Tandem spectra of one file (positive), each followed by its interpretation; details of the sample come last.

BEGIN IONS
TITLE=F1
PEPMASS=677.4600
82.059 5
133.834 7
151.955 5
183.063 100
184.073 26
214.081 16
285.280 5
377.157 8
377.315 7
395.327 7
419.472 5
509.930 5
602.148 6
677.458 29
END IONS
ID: Formula candidates: C37H66NaO9+, score 0.38. It comes off at 5.8 min. Collision energy 23.

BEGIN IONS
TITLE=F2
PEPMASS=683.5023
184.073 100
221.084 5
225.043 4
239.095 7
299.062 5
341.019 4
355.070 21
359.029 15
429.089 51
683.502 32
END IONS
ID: Likely siloxane background ion. Confidence 0.95. It comes off at 5.6 min. Collision energy 23.

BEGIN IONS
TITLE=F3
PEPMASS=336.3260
58.999 4
60.919 4
78.051 5
81.070 6 C6H9+
83.086 4 C6H11+
86.060 4 C4H8NO+
160.849 5
190.070 5
194.891 5
205.799 4
299.887 4
301.288 21 C22H37+ loss of H2O + NH3
313.818 5
319.300 55 C22H39O+ loss of NH3
336.326 100 C22H42NO+ precursor
END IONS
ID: Ion formula probably C22H42NO+. Confidence 0.87. It comes off at 5.8 min. Collision energy 23.

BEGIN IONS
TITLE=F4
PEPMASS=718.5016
184.073 100 C5H15NO4P+
185.077 3
718.501 29 C38H73NO9P+ precursor
END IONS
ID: Likely formula C38H74NO10P ([M+H-H2O]+, ion C38H73NO9P+). Likely class: Glycerophospholipids. Confidence 0.82. It comes off at 5.7 min. Collision energy 23.

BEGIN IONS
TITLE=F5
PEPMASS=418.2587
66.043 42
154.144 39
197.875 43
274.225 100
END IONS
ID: Ion formula probably C24H36NO5+. This ion alone may not settle the call. Some main peaks are unassigned, so the spectrum may be mixed. It comes off at 5.6 min. Collision energy 23.

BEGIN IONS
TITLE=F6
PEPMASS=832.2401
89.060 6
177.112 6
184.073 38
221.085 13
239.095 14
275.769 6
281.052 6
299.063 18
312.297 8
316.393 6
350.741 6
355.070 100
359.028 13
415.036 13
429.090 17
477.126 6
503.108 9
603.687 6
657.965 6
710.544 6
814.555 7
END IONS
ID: Likely siloxane background ion. Confidence 0.95. It comes off at 5.4 min. Collision energy 23.

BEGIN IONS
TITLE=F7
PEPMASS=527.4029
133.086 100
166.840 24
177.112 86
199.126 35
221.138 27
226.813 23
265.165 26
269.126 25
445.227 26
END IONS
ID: No annotation. It comes off at 5.5 min. Collision energy 23.

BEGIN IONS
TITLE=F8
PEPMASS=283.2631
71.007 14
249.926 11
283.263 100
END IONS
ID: Ion formula probably C18H35O2+. This scan alone may not settle the call. It comes off at 5.5 min. Collision energy 23.

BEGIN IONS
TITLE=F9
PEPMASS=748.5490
184.073 100 C5H15NO4P+
730.538 4
748.548 37 C40H79NO9P+ precursor
END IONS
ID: Ion formula probably C40H79NO9P+. Likely class: Glycerophospholipids. Confidence 0.67. It comes off at 5.8 min. Collision energy 23.

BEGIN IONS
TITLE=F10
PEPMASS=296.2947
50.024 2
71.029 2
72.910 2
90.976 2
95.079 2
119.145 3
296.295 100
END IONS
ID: Ion formula probably C19H38NO+. This scan alone may not settle the call. It comes off at 5.5 min. Collision energy 23.

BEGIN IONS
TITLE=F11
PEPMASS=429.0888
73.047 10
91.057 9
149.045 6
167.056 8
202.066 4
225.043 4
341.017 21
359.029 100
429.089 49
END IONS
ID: Likely siloxane background ion. Confidence 0.95. It comes off at 5.4 min. Collision energy 23.

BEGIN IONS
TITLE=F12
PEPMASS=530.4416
204.927 11
247.203 11
266.175 100 C15H24NO3+
295.365 10
369.302 11
442.002 12
505.044 11
END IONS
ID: Ion formula probably C30H60NO6+. Confidence 0.51. It comes off at 5.5 min. Collision energy 23.

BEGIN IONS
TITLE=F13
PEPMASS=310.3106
69.070 1 C5H9+
71.085 1 C5H11+
72.044 1 C3H6NO+
81.070 1 C6H9+
83.085 1 C6H11+
95.085 1 C7H11+
97.101 1 C7H13+
109.101 1 C8H13+
111.080 1 C7H11O+ loss of C13H29N
111.117 1 C8H15+ loss of C12H25NO
114.091 2 C6H12NO+ loss of C14H28
128.107 1 C7H14NO+ loss of C13H26
135.117 1 C10H15+ loss of C10H25NO
137.132 1 C10H17+ loss of C10H23NO
142.123 1 C8H16NO+ loss of C12H24
149.132 1 C11H17+ loss of C9H23NO
163.148 1 C12H19+ loss of C8H21NO
170.154 1 C10H20NO+ loss of C10H20
226.217 1 C14H28NO+ loss of C6H12
275.273 5 C20H35+ loss of H2O + NH3
293.284 9 C20H37O+ loss of NH3
310.310 100 C20H40NO+ precursor
END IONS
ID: A weak lead: FA 20:1 amide, C20H39NO, [M+H]+. Confidence 0.55. It comes off at 5.7 min. Collision energy 23.

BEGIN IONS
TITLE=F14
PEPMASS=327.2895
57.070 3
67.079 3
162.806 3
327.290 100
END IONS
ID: The ion is C20H39O3+. This scan alone may not settle the call. It comes off at 5.5 min. Collision energy 23.

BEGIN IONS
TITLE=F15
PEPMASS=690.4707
184.073 100 C5H15NO4P+
690.469 27 C36H69NO9P+ precursor
END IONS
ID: Likely the lipid PS 30:0 (C36H70NO10P, [M+H-H2O]+). This scan alone may not settle the call. Confidence 0.77. It comes off at 5.5 min. Collision energy 23.

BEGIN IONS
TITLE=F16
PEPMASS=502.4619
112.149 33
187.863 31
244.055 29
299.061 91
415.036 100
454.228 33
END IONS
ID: Likely siloxane background ion. This scan alone may not settle the call. Confidence 0.93. It comes off at 5.8 min. Collision energy 23.

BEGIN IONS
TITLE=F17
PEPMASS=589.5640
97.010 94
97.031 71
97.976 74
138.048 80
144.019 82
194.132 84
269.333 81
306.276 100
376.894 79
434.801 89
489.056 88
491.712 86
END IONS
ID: Ion formula probably C36H74N2NaO2+. This ion alone may not settle the call. Some main peaks are unassigned, so the spectrum may be mixed. It comes off at 5.6 min. Collision energy 23.

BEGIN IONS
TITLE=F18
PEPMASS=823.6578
184.074 5
423.323 100 C27H44NaO2+
END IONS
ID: Ion formula probably C54H88NaO4+. Confidence 0.81. It comes off at 5.8 min. Collision energy 23.

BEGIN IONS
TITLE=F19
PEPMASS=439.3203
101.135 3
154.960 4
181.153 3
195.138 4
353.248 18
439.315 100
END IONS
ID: Formula candidates: C29H43O3+, score 0.60. Assuming C29H43O3+: peaks explained: 353.248 C24H33O2+, 195.138 C12H19O2+. It comes off at 5.4 min. Collision energy 23.

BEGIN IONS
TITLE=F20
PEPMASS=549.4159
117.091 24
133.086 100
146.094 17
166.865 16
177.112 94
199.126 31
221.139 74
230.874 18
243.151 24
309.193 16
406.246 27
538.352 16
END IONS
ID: Formula candidates: C33H57O6+, score 0.31. It comes off at 5.5 min. Collision energy 23.

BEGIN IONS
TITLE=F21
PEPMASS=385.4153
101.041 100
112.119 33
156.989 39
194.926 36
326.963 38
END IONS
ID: Ion formula probably C24H53N2O+. This scan alone may not settle the call. It comes off at 5.6 min. Collision energy 23.

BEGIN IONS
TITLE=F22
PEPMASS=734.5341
184.073 100 C5H15NO4P+
716.523 4
734.535 27 C39H77NO9P+ precursor
END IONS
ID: The ion is C39H77NO9P+. This scan alone may not settle the call. Confidence 0.96. It comes off at 5.7 min. Collision energy 23.

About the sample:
Sample origin: Homo sapiens
Acquired on: Thermo Orbitrap Exploris 240
Preparation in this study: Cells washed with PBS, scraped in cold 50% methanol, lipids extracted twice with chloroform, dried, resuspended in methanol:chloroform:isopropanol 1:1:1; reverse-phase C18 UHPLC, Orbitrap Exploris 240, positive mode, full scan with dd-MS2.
Sample metadata: time: 24 hours post infection; material: cultured fibroblast cells; treatment: mock infection; strain: HFF-hTERT fibroblasts; sample source: Primary human fibroblast cells (HFF)
Data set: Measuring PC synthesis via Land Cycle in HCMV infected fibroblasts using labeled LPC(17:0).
